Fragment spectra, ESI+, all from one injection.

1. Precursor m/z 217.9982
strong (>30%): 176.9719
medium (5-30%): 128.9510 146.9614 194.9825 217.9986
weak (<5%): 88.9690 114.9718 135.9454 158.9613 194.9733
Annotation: Likely inorganic or metal-containing ion. Retention 23.9 min.

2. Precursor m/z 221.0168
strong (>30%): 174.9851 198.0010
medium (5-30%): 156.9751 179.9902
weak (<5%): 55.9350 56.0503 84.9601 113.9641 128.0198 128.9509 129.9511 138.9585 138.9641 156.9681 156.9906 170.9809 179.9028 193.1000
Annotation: Likely inorganic or metal-containing ion. Retention 23.9 min.

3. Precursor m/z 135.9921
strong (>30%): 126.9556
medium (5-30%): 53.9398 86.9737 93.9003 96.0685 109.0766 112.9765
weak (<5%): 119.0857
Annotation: Likely inorganic or metal-containing ion. Retention 23.9 min.

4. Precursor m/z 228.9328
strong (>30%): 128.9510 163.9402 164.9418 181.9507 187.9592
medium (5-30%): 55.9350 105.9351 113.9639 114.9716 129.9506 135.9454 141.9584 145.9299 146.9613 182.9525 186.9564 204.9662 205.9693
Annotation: Likely inorganic or metal-containing ion. Retention 24.0 min.

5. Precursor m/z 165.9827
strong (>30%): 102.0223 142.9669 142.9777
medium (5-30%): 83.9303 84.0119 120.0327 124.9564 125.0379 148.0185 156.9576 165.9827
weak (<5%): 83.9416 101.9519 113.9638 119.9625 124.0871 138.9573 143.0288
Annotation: Likely inorganic or metal-containing ion. Retention 24.0 min.

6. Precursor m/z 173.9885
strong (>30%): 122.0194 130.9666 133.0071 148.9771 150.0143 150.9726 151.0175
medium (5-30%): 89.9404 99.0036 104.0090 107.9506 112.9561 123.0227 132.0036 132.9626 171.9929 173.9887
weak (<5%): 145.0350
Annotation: Likely inorganic or metal-containing ion. Retention 24.0 min.

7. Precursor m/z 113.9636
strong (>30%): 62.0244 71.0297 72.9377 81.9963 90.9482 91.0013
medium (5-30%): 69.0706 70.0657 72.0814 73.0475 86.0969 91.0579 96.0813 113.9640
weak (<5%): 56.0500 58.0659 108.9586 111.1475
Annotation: Likely iron adduct ion: FeC2H4NO+. This scan alone may not settle the call. Retention 24.0 min.

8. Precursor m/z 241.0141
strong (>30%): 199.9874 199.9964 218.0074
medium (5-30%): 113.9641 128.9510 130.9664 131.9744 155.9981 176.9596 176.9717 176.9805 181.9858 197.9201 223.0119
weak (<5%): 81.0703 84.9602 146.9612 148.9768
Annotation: Likely inorganic or metal-containing ion. Retention 24.0 min.

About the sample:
Organism: Gossypium
MS platform: Q Exactive
Preparation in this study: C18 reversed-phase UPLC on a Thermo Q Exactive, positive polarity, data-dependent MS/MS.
This injection: method: C18 reversed phase UPLC, positive mode, Q Exactive; material: cotton leaves
Data set: Massive Cotton pos gutcontent faeces
